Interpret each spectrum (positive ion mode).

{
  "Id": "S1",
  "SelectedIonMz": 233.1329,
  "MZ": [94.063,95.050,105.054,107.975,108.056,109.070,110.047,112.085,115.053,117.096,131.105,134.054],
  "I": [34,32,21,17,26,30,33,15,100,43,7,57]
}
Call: No formula scored well. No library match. RT 8.3 min.

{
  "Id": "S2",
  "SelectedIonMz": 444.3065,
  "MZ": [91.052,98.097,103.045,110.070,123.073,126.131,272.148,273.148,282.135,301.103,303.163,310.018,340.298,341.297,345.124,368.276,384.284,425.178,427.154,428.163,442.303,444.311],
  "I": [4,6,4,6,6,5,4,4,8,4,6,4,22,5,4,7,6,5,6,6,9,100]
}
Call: Neutral losses: C2H4O2 to 384.284. Small ions: 98.097 C6H12N+. No formula scored well. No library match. RT 9.2 min.

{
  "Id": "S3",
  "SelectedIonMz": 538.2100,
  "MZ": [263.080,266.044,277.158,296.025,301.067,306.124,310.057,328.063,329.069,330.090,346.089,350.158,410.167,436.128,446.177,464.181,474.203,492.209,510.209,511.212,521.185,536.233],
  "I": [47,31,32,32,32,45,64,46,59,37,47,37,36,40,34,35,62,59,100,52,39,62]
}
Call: Neutral losses: CO to 510.209. No formula scored well. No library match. RT 7.8 min.

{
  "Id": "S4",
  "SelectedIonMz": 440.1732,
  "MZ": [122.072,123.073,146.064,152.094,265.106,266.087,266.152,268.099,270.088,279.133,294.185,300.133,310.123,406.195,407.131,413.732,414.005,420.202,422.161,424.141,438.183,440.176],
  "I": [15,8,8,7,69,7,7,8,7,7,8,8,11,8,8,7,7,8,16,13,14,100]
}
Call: Neutral losses: H2O to 422.161. No formula scored well. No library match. RT 8.1 min.

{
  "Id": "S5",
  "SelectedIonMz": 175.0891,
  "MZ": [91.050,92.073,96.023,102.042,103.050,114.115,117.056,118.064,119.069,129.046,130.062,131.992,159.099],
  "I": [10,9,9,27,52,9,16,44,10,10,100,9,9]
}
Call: Likely formula C10H10N2O ([M+H]+, ion C10H11N2O+). Much of the strong signal is not assigned to this ion. RT 8.9 min.

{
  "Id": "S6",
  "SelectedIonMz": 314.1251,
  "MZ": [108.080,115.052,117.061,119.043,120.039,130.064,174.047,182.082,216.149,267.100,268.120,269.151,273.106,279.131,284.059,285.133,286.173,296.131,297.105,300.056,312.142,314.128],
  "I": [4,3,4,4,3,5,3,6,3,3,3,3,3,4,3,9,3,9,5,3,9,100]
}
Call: Neutral losses: CH2O2 to 268.120, H3PO4 to 216.149, C5H8O4 to 182.082. No formula scored well. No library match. RT 10.0 min.

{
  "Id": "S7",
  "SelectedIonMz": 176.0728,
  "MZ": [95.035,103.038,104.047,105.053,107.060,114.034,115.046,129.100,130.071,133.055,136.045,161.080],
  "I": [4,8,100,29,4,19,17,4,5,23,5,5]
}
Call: Ion formula probably C10H10NO2+. This scan alone may not settle the call. Much of the strong signal is not assigned to this ion. RT 9.6 min.

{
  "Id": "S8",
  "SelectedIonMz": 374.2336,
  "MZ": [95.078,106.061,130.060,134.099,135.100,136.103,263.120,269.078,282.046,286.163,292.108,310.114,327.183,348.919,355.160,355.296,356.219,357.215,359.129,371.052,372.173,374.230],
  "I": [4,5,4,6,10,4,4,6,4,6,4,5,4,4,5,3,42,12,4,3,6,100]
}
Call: Neutral losses: H2O to 356.219. Small ions: 135.100 C6H15O3+. No formula scored well. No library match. RT 8.0 min.

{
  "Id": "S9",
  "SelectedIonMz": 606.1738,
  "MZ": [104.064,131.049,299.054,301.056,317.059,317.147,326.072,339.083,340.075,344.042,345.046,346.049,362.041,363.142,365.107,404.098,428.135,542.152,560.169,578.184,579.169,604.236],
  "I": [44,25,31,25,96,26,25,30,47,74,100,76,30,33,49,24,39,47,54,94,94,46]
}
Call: Neutral losses: CH2O2 to 560.169, CH2O2 + H2O to 542.152. Candidate ion formulas, none certain: C35H28NO9+ 0.15. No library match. RT 9.0 min.

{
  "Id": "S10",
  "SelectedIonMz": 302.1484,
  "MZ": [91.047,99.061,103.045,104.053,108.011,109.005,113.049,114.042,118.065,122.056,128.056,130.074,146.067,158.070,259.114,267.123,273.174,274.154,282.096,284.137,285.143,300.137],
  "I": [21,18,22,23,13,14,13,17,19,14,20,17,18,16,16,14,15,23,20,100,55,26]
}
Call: Neutral losses: H2O to 284.137, CO to 274.154. Candidate ion formulas, none certain: C16H20N3O3+ 0.28. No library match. RT 9.0 min.

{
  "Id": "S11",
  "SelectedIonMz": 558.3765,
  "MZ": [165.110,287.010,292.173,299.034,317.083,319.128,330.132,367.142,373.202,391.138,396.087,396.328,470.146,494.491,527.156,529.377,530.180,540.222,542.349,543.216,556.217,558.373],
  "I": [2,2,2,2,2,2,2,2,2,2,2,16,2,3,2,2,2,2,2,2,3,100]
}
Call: Candidate ion formulas, none certain: C33H52NO6+ 0.11. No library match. RT 9.7 min.

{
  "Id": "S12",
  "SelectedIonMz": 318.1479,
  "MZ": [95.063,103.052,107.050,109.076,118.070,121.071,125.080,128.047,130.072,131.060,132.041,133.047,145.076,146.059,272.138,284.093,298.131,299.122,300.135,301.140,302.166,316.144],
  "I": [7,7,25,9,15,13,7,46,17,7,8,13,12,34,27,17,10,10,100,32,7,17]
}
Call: Neutral losses: H2O to 300.135. Small ions: 109.076 C6H9N2+. Candidate ion formulas, none certain: C16H20N3O4+ 0.12. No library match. RT 8.1 min.

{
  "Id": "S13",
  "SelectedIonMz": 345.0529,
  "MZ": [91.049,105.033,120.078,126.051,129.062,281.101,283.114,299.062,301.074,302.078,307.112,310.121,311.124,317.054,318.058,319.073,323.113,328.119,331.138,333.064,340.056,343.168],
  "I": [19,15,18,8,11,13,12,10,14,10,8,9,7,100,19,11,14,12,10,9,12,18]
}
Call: Neutral losses: CO to 317.054. No formula scored well. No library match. RT 9.0 min.

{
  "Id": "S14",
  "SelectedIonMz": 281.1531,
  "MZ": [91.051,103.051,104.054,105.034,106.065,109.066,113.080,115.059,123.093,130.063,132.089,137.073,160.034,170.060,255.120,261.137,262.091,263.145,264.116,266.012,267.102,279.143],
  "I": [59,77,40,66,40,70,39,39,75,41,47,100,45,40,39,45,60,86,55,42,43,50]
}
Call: Small ions: 123.093 C7H11N2+, 113.080 C4H9N4+, 109.066 C7H9O+. No formula scored well. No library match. RT 8.9 min.

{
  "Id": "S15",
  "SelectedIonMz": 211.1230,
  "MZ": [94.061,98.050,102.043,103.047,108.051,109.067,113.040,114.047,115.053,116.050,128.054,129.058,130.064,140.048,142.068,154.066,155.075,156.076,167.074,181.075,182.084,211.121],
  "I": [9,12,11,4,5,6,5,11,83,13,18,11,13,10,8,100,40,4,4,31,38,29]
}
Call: Likely formula C14H14N2 ([M+H]+, ion C14H15N2+). RT 8.9 min.
Peak assignments: 113.040 = C9H5+ (loss of C5H10N2); 115.053 = C9H7+ (loss of C5H8N2); 116.050 = C8H6N+ (loss of C6H9N); 130.064 = C9H8N+ (loss of C5H7N); 140.048 = C10H6N+ (loss of C4H9N); 154.066 = C11H8N+ (loss of C3H7N); 181.075 = C12H9N2+ (loss of C2H6); 211.121 = C14H15N2+ (precursor)
Candidates for C14H14N2 [M+H]+, with the chance of each: 1-propyl-9H-pyrido[3,4-b]indole, CCCc1nccc2c1[nH]c1ccccc12 46%; 3-Amino-9-ethylcarbazole, CCn1c2ccccc2c2cc(N)ccc21 4%; other 50%

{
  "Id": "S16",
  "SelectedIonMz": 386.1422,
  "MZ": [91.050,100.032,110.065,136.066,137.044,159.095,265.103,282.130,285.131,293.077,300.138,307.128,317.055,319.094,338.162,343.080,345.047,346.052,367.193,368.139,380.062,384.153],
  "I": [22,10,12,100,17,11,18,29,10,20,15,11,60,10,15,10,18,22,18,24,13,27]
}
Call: Neutral losses: C3H2O3 to 300.138. No formula scored well. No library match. RT 8.9 min.

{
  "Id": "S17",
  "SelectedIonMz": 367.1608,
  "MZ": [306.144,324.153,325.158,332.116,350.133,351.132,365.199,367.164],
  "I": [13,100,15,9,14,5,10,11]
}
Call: Neutral losses: NH3 to 350.133, HNCO to 324.153. No formula scored well. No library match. RT 8.9 min.

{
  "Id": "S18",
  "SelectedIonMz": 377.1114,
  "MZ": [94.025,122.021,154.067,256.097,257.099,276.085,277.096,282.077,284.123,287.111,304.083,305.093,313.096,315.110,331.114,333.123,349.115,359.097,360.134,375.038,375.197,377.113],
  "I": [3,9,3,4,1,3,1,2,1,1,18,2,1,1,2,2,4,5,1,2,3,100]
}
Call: Neutral losses: H2O to 359.097, CO to 349.115. No formula scored well. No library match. RT 9.5 min.

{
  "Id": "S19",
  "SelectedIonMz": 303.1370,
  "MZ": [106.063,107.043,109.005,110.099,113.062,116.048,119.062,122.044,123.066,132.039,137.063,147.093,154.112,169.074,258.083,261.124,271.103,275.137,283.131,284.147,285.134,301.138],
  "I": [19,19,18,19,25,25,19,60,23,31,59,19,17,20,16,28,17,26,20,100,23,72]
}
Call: Neutral losses: HF to 283.131, C2H2O to 261.124. No formula scored well. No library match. RT 9.0 min.

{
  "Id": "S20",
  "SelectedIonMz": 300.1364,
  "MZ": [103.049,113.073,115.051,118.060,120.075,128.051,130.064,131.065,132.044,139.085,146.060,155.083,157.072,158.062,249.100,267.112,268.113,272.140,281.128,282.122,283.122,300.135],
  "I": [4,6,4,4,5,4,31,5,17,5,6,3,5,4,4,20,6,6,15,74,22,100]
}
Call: Likely formula C16H17N3O3 ([M+H]+, ion C16H18N3O3+). RT 8.0 min.
Peak assignments: 103.049 = C3H7N2O2+; 115.051 = C4H7N2O2+; 118.060 = C3H8N3O2+; 120.075 = C3H10N3O2+; 128.051 = C9H6N+; 130.064 = C9H8N+; 132.044 = C8H6NO+; 139.085 = C7H11N2O+; 146.060 = C9H8NO+; 155.083 = C12H11+; 272.140 = C15H18N3O2+ (loss of CO); 282.122 = C16H16N3O2+ (loss of H2O); 300.135 = C16H18N3O3+ (precursor)
Candidates for C16H17N3O3 [M+H]+, with the chance of each: O=C1C2CC3(O)c4ccccc4NC3N2C(=O)C2CCCN12 22%; O=C1NC(CC23OC2Nc2ccccc23)C(=O)N2CCCC12 (in silico) 6%; CC12CCC(=O)N1C(Cc1c[nH]c3ccccc13)C(=O)N2O 4%; other 68%

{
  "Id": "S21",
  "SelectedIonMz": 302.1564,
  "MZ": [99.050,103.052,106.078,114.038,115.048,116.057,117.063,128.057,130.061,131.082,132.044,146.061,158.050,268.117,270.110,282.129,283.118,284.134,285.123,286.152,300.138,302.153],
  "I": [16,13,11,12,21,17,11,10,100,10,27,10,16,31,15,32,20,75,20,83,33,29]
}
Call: Small ions: 117.063 C4H9N2O2+, 115.048 C4H7N2O2+. No formula scored well. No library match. RT 8.1 min.

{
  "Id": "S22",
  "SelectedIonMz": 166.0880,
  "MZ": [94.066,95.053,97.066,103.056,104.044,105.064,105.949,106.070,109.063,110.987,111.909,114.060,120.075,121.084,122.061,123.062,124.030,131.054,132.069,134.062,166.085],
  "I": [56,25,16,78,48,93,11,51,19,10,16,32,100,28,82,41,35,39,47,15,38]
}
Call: Ion formula probably C9H12NO2+. This scan alone may not settle the call. Much of the strong signal is not assigned to this ion. RT 8.0 min.

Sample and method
Source: Bacteria (unidentified marine isolate)
Instrument: micrOTOF-Q II
Insecticidal activity class: C
Method: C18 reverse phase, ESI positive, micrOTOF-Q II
Material: bacterial culture extract
Medium: A1 liquid medium
Extract: ethyl acetate
Project: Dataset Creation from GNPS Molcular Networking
Keywords: Marine, Bacteria
Accession: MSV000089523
